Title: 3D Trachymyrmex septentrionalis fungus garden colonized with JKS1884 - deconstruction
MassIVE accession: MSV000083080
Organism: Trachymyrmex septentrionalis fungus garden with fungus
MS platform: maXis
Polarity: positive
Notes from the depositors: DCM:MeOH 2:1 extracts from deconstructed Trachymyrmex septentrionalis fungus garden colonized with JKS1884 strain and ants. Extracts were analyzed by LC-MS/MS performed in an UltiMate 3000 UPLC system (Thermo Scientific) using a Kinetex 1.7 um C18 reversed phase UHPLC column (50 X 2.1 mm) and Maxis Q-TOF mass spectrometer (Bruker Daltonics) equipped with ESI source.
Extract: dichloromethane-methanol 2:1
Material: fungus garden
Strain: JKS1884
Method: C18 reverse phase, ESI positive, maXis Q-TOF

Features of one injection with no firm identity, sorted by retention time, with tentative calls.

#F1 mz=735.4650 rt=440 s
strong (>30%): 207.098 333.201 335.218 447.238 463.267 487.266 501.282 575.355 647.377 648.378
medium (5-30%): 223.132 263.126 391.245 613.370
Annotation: Best ion formula, uncertain: C39H68NaO11+.
Annotated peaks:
  647.377 = C34H56NaO10+ loss of C5H12O
  575.355 = C31H52NaO8+ loss of C8H16O3
  501.282 = C27H42NaO7+
  487.266 = C26H40NaO7+
  463.267 = C24H40NaO7+
  447.238 = C23H36NaO7+
  391.245 = C21H36NaO5+
  335.218 = C18H32NaO4+
  263.126 = C13H20NaO4+
  223.132 = C13H19O3+

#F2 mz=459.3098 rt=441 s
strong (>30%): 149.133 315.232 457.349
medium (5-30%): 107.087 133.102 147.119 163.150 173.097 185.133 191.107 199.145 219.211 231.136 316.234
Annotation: C28H43O5+; most likely C28H42O5 as [M+H]+. No structure assigned. This scan alone may not settle the call.
Candidates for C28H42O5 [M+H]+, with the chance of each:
  15% Chaxine B, CC(C)C(C)C=CC(C)C1CCC2C(=CC(=O)OC3(C)CCC(O)CC3=O)C(=O)CCC21C
  85% something else
Annotated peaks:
  315.232 = C21H31O2+ loss of C7H12O3
  219.211 = C16H27+
  191.107 = C12H15O2+
  185.133 = C14H17+
  173.097 = C12H13O+
  149.133 = C11H17+
  133.102 = C10H13+
  107.087 = C8H11+

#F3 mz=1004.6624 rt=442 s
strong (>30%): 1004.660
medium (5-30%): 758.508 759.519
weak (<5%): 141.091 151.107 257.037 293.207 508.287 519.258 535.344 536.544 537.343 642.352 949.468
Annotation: Best ion formula, uncertain: C52H90N7O12+.
Annotated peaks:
  1004.660 = C52H90N7O12+ precursor
  759.519 = C43H71N2O9+
  257.037 = C4H9N4O9+
  151.107 = C5H15N2O3+
  141.091 = C8H13O2+

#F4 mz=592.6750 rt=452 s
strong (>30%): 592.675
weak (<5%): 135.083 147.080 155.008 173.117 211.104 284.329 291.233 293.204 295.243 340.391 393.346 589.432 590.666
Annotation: Ion formula C41H86N+; adduct and structure open. This scan alone may not settle the call.

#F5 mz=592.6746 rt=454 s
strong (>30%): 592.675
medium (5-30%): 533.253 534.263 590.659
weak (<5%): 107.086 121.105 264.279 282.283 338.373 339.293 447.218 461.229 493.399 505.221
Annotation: Ion formula C41H86N+; adduct and structure open. This scan alone may not settle the call.

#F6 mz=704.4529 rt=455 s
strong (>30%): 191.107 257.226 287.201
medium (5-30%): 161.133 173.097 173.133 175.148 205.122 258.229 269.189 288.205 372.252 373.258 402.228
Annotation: By mass alone: 173.133 C13H17+, 161.133 C12H17+. No confident formula. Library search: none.

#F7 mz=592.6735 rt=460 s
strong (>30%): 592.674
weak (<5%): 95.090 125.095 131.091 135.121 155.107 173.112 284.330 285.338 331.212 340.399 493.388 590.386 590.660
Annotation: Best ion formula, uncertain: C41H86N+. This scan alone may not settle the call.

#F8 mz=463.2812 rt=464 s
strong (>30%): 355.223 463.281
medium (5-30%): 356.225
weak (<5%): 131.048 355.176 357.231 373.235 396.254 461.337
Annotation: C28H40NaO4+; most likely C28H40O4 as [M+Na]+. No structure assigned.
Candidates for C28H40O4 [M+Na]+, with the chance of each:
  48% Jiangxienone, CC(C)C(C)C=CC(C)C1CCC2C(=CC(=O)OC3(C)CCC=CC3=O)C(=O)CCC21C
  52% something else
Annotated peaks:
  463.281 = C28H40NaO4+ precursor
  373.235 = C21H34NaO4+ loss of C7H6
  355.223 = C21H32NaO3+ loss of C7H8O

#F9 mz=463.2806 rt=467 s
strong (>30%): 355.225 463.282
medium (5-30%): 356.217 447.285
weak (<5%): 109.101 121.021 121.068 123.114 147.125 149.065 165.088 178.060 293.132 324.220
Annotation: Best ion formula, uncertain: C28H40NaO4+. This scan alone may not settle the call.
Candidates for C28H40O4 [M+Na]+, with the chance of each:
  22% Jiangxienone, CC(C)C(C)C=CC(C)C1CCC2C(=CC(=O)OC3(C)CCC=CC3=O)C(=O)CCC21C
  78% something else
Annotated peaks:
  463.282 = C28H40NaO4+ precursor
  355.225 = C21H32NaO3+ loss of C7H8O
  165.088 = C8H14NaO2+
  109.101 = C8H13+

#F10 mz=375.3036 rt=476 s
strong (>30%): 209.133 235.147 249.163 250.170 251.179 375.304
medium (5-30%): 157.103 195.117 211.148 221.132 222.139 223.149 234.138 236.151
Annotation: Best ion formula, uncertain: C28H39+. This scan alone may not settle the call.
Annotated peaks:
  375.304 = C28H39+ precursor
  251.179 = C19H23+ loss of C9H16
  249.163 = C19H21+ loss of C9H18
  235.147 = C18H19+ loss of C10H20
  223.149 = C17H19+ loss of C11H20
  221.132 = C17H17+ loss of C11H22
  211.148 = C16H19+ loss of C12H20
  209.133 = C16H17+ loss of C12H22
  195.117 = C15H15+ loss of C13H24

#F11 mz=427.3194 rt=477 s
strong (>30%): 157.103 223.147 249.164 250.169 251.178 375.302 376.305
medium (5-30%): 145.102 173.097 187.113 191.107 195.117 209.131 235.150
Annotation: Ion formula C28H43O3+; adduct and structure open. This scan alone may not settle the call.

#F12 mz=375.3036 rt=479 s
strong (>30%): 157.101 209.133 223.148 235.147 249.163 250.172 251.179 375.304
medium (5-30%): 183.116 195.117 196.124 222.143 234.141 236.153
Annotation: Best ion formula, uncertain: C28H39+. This scan alone may not settle the call.
Annotated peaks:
  375.304 = C28H39+ precursor
  251.179 = C19H23+ loss of C9H16
  250.172 = C19H22+•
  249.163 = C19H21+ loss of C9H18
  235.147 = C18H19+ loss of C10H20
  234.141 = C18H18+•
  223.148 = C17H19+ loss of C11H20
  209.133 = C16H17+ loss of C12H22
  196.124 = C15H16+•
  195.117 = C15H15+ loss of C13H24
  157.101 = C12H13+

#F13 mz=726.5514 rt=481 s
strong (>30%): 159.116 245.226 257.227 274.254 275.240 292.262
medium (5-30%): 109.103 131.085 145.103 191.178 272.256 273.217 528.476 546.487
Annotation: C41H76NO9+; most likely C41H75NO9 as [M+H]+. No structure assigned. Class: Sphingolipids.
Annotated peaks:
  546.487 = C35H64NO3+ loss of C6H12O6
  528.476 = C35H62NO2+ loss of C6H14O7
  274.254 = C19H32N+
  257.227 = C19H29+
  245.226 = C18H29+
  159.116 = C12H15+
  131.085 = C10H11+

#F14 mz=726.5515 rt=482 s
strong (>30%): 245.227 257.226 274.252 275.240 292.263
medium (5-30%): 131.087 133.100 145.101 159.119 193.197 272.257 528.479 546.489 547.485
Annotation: C41H76NO9+; most likely C41H75NO9 as [M+H]+. No structure assigned.
Annotated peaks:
  547.485 = C39H63O+ loss of C2H13NO8
  546.489 = C35H64NO3+ loss of C6H12O6
  528.479 = C35H62NO2+ loss of C6H14O7
  292.263 = C19H34NO+
  274.252 = C19H32N+
  257.226 = C19H29+
  245.227 = C18H29+
  145.101 = C11H13+

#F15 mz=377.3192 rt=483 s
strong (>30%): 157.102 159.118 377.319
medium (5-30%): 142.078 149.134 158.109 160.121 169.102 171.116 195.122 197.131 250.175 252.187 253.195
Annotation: Best ion formula, uncertain: C28H41+.
Annotated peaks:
  377.319 = C28H41+ precursor
  253.195 = C19H25+ loss of C9H16
  171.116 = C13H15+
  169.102 = C13H13+
  159.118 = C12H15+
  158.109 = C12H14+•
  157.102 = C12H13+
  142.078 = C11H10+•

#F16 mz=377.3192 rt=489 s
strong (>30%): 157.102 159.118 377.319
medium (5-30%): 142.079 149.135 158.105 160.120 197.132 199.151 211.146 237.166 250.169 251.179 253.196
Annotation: Best ion formula, uncertain: C28H41+. This scan alone may not settle the call.
Annotated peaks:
  377.319 = C28H41+ precursor
  253.196 = C19H25+ loss of C9H16
  251.179 = C19H23+ loss of C9H18
  197.132 = C15H17+ loss of C13H24
  157.102 = C12H13+

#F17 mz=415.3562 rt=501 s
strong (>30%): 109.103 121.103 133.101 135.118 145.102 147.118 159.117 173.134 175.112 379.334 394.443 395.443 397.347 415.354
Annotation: Losses from the precursor: H2O to 397.347. By mass alone: 159.117 C12H15+, 145.102 C11H13+, 135.118 C10H15+, 133.101 C10H13+. No confident formula. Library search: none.

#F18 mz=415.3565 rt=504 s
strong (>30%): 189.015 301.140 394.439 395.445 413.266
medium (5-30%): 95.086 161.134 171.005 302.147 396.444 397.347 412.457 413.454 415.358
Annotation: Ion formula C28H47O2+; adduct and structure open. This scan alone may not settle the call. Much of the strong signal is not assigned to this ion.

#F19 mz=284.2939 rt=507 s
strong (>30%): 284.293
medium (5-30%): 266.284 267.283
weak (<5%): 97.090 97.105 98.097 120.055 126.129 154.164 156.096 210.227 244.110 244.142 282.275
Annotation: Losses from the precursor: H2O to 266.284. By mass alone: 98.097 C6H12N+. No confident formula. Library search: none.

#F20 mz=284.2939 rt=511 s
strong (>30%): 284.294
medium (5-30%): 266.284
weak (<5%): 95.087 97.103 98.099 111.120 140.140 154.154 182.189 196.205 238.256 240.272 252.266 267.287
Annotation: Best ion formula, uncertain: C18H38NO+. This scan alone may not settle the call.
Annotated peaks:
  284.294 = C18H38NO+ precursor
  266.284 = C18H36N+ loss of H2O
  196.205 = C13H26N+ loss of C5H12O
  95.087 = C7H11+ loss of C11H27NO

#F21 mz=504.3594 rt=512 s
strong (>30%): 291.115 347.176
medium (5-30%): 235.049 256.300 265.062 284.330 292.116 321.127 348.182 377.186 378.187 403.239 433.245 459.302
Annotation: Tentatively bis(2,4-ditert-butylphenyl) ethyl phosphite, CCOP(Oc1ccc(C(C)(C)C)cc1C(C)(C)C)Oc1ccc(C(C)(C)C)cc1C(C)(C)C (C30H47O3P, [M+NH4]+).
Candidates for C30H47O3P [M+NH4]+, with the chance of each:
  60% bis(2,4-ditert-butylphenyl) ethyl phosphite, CCOP(Oc1ccc(C(C)(C)C)cc1C(C)(C)C)Oc1ccc(C(C)(C)C)cc1C(C)(C)C
  40% something else
Annotated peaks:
  459.302 = C28H44O3P+ loss of C2H7N
  403.239 = C24H36O3P+ loss of C6H15N
  347.176 = C20H28O3P+ loss of C10H23N
  291.115 = C16H20O3P+
  256.300 = C17H38N+

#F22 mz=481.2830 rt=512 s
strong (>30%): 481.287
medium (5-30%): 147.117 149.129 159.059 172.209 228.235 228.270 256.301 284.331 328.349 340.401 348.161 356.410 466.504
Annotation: Ion formula C28H43NaO3P+; adduct and structure open. Another ion of the same compound would help confirm this.

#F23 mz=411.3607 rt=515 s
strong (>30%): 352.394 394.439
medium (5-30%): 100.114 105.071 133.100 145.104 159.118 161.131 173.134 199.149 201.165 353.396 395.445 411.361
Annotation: Best ion formula, uncertain: C29H47O+. Another ion of the same compound would help confirm this. Much of the strong signal is not assigned to this ion.

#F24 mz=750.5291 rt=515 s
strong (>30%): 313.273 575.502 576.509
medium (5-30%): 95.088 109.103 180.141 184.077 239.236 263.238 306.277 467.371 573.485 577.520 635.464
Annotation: Best ion formula, uncertain: C39H77NO10P+.
Annotated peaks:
  635.464 = C34H68O8P+ loss of C5H9NO2
  577.520 = C37H69O4+ loss of C2H8NO6P
  576.509 = C37H68O4+•
  575.502 = C37H67O4+ loss of C2H10NO6P
  313.273 = C19H37O3+
  263.238 = C18H31O+
  184.077 = C12H10NO+

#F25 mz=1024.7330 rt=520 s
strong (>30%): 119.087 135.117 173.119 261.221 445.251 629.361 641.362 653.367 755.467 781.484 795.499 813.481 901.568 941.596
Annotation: By mass alone: 135.117 C10H15+, 119.087 C9H11+. No confident formula. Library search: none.

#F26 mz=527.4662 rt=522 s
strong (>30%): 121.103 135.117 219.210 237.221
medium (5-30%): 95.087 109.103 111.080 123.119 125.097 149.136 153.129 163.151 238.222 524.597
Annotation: By mass alone: 135.117 C10H15+, 125.097 C8H13O+. Candidate ion formulas, none certain: C32H63O5+ (37% of fragment height). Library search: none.

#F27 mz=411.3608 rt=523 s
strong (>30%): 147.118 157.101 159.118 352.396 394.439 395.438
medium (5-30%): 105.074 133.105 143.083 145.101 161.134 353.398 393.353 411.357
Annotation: Best ion formula, uncertain: C29H47O+. Another ion of the same compound would help confirm this. Much of the strong signal is not assigned to this ion.

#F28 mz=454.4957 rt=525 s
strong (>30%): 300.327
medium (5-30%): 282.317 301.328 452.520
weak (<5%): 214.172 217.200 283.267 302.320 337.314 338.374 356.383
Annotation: Best ion formula, uncertain: C30H64NO+.
Annotated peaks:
  300.327 = C19H42NO+ loss of C11H22
  282.317 = C19H40N+ loss of C11H24O

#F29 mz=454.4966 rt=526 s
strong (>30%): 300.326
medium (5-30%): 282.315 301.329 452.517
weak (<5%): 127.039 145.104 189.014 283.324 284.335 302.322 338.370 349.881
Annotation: Best ion formula, uncertain: C30H64NO+.
Annotated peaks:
  300.326 = C19H42NO+ loss of C11H22
  282.315 = C19H40N+ loss of C11H24O
